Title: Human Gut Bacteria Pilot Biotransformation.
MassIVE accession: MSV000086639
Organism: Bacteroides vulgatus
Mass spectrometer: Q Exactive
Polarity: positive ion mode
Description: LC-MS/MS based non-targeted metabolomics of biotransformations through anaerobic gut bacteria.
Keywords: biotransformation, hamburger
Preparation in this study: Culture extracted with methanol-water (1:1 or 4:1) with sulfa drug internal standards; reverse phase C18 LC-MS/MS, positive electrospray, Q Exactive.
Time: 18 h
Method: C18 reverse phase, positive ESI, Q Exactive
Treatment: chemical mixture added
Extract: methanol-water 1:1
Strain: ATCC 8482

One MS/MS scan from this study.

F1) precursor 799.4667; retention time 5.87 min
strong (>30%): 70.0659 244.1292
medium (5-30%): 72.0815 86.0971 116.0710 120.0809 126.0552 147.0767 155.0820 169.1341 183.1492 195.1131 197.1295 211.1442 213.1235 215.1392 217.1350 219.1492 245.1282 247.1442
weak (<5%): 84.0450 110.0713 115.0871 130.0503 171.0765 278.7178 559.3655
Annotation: Small ions: 169.1341 C9H17N2O+, 155.0820 C7H11N2O2+, 147.0767 C5H11N2O3+, 126.0552 C6H8NO2+, 120.0809 C8H10N+, 116.0710 C5H10NO2+, 86.0971 C5H12N+, 72.0815 C4H10N+, 70.0659 C4H8N+. Often a marker: 120.0809 (phenylalanine immonium), 86.0971 (leucine or isoleucine immonium), 70.0659 (proline immonium); isomers are possible. No confident formula. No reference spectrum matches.
